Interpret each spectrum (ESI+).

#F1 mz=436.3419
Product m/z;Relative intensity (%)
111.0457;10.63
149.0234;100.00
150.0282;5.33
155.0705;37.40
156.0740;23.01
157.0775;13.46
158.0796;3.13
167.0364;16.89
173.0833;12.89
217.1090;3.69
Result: C26H46NO4+; most likely C26H42O4 as [M+NH4]+. No structure assigned. A better scan would help confirm this. Confidence 0.78. Observed at 0.2 min.
Peak formulas, by exact mass: 111.0457 C6H7O2+; 149.0234 C8H5O3+
Candidates for C26H42O4 [M+NH4]+, with the chance of each: Dinonyl phthalate, CCCCCCCCCOC(=O)c1ccccc1C(=O)OCCCCCCCCC: 7%; dinonan-2-yl benzene-1,3-dicarboxylate, CCCCCCCC(C)OC(=O)c1cccc(C(=O)OC(C)CCCCCCC)c1: 3%; something else: 90%

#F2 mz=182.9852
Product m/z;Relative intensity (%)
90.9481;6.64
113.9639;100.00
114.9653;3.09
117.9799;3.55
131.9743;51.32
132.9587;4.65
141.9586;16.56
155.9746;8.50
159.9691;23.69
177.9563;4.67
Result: Reads as inorganic or metal-containing ion. Confidence 0.80. Observed at 0.2 min.

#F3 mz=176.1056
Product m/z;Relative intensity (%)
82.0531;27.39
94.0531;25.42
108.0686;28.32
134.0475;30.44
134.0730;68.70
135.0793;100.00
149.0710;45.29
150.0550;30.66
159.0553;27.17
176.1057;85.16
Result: Best ion formula, uncertain: C11H14NO+. A better scan would help confirm this. Observed at 0.1 min.

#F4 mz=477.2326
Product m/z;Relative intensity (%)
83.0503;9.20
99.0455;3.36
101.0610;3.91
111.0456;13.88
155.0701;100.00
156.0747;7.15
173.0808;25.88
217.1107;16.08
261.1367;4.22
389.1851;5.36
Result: C22H37O11+; most likely C22H36O11 as [M+H]+. No structure assigned. Confidence 0.77. Observed at 0.1 min.
Peak formulas, by exact mass: 83.0503 C5H7O+; 111.0456 C6H7O2+; 261.1367 C12H21O6+; 389.1851 C18H29O9+ (C4H8O2 lost)
Candidates for C22H36O11 [M+H]+, with the chance of each: O=C1CCCCC(=O)OCCOCCOC(=O)CCCCC(=O)OCCOCCOCCO1 (in silico): 20%; something else: 80%

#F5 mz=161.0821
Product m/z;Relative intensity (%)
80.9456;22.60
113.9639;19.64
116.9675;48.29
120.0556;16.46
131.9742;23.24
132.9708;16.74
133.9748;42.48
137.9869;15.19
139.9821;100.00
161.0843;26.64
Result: Reads as inorganic or metal-containing ion. Confidence 0.80. Observed at 0.2 min.

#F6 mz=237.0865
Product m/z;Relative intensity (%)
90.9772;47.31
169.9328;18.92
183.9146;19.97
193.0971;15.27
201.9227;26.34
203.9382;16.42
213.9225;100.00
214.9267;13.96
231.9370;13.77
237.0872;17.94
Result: Precursor loses CO2 to 193.0971. Formula: undetermined. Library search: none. Observed at 0.2 min.

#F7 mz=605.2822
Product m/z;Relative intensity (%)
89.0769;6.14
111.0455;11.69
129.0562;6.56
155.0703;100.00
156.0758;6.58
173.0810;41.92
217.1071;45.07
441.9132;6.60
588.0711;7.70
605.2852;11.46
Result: Best ion formula, uncertain: C28H45O14+. Confidence 0.75. Observed at 0.1 min.
Peak formulas, by exact mass: 111.0455 C6H7O2+; 129.0562 C6H9O3+; 605.2852 precursor

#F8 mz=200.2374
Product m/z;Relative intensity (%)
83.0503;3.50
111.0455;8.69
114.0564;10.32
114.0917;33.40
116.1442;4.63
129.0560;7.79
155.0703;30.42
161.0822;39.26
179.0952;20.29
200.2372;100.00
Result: Best ion formula, uncertain: C13H30N+. A better scan would help confirm this. Some main peaks are unassigned, so the spectrum may be mixed. Observed at 0.1 min.

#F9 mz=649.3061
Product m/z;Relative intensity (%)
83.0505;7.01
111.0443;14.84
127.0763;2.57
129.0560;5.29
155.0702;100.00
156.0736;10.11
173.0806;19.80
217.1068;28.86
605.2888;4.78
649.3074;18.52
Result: Best ion formula, uncertain: C30H49O15+. Confidence 0.66. Observed at 0.1 min.
Peak formulas, by exact mass: 83.0505 C5H7O+; 111.0443 C6H7O2+; 129.0560 C6H9O3+; 605.2888 C28H45O14+ (C2H4O lost); 649.3074 precursor
Candidates for C30H48O15 [M+H]+, with the chance of each: O=C1CCCCC(=O)OCCOCCOC(=O)CCCCC(=O)OCCOCCOC(=O)CCCCC(=O)OCCOCCO1 (in silico): 22%; something else: 78%

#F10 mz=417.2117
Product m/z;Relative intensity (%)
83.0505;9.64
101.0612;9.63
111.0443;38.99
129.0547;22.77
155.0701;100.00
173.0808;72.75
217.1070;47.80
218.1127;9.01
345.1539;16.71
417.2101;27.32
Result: C20H33O9+; most likely C20H32O9 as [M+H]+. No structure assigned. Confidence 0.73. Observed at 0.1 min.
Peak formulas, by exact mass: 83.0505 C5H7O+; 101.0612 C5H9O2+; 111.0443 C6H7O2+; 129.0547 C6H9O3+; 345.1539 C16H25O8+ (C4H8O lost); 417.2101 precursor
Candidates for C20H32O9 [M+H]+, with the chance of each: O=C1CCCCC(=O)OCCOCCOC(=O)CCCCC(=O)OCCCCO1 (in silico): 12%; CC1CCOC(=O)CCCCC(=O)OCCOCCOC(=O)CCCCC(=O)O1 (in silico): 3%; something else: 85%

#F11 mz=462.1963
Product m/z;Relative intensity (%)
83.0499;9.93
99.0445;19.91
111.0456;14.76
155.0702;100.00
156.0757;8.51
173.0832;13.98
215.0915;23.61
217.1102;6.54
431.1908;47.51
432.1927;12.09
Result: Candidate ion formulas, none certain: C20H32NO11+ 0.27. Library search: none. Observed at 0.1 min.

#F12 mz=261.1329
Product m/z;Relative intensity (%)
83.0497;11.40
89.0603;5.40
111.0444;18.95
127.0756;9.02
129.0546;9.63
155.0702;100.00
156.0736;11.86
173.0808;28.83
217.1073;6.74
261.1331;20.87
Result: Likely magnesium adduct ion: MgC12H19N3O2+. Confidence 0.65. Observed at 0.2 min.

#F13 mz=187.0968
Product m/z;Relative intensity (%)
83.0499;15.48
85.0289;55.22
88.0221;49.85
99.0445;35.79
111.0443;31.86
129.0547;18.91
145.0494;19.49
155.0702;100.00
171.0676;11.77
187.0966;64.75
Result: C9H15O4+; most likely C9H14O4 as [M+H]+. No structure assigned. Confidence 0.72. Observed at 0.1 min.
Peak formulas, by exact mass: 83.0499 C5H7O+; 85.0289 C4H5O2+; 99.0445 C5H7O2+ (C4H8O2 lost); 111.0443 C6H7O2+ (C3H8O2 lost); 129.0547 C6H9O3+ (C3H6O lost); 145.0494 C6H9O4+ (C3H6 lost); 171.0676 C8H11O4+ (CH4 lost); 187.0966 precursor
Candidates for C9H14O4 [M+H]+, with the chance of each: 4-(1-methoxyethoxy)-2,5-dimethylfuran-3-one, COC(C)OC1=C(C)OC(C)C1=O: 16%; something else: 84%

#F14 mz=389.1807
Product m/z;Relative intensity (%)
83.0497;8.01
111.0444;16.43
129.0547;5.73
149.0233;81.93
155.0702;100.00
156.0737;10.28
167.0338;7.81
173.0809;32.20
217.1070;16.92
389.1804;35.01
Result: Tentatively 1,4,7,14,17-pentaoxacyclotricosane-8,13,18,23-tetrone, O=C1CCCCC(=O)OCCOC(=O)CCCCC(=O)OCCOCCO1 (C18H28O9, [M+H]+). Confidence 0.65. Observed at 0.1 min.
Peak formulas, by exact mass: 83.0497 C5H7O+; 111.0444 C6H7O2+; 129.0547 C6H9O3+; 149.0233 C8H5O3+; 167.0338 C8H7O4+; 389.1804 precursor
Candidates for C18H28O9 [M+H]+, with the chance of each: 1,4,7,14,17-pentaoxacyclotricosane-8,13,18,23-tetrone, O=C1CCCCC(=O)OCCOC(=O)CCCCC(=O)OCCOCCO1: 65%; something else: 35%

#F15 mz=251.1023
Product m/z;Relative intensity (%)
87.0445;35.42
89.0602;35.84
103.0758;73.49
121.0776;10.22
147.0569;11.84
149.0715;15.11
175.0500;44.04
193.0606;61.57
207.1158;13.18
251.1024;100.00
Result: By mass alone: 89.0602 C4H9O2+, 87.0445 C4H7O2+. Candidate ion formulas, none certain: C12H15N2O4+ 0.48. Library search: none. Observed at 0.1 min.

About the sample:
Sample origin: Homo sapiens
Acquired on: Q Exactive
Preparation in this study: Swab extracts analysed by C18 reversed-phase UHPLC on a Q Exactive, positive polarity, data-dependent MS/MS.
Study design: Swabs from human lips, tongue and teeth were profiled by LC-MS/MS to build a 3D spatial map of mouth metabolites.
Material: mouth swab
Method: C18 RP-UHPLC, Q Exactive, positive mode
Data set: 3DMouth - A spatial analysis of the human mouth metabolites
Keywords: Human, Swab, Mouth, Teeth
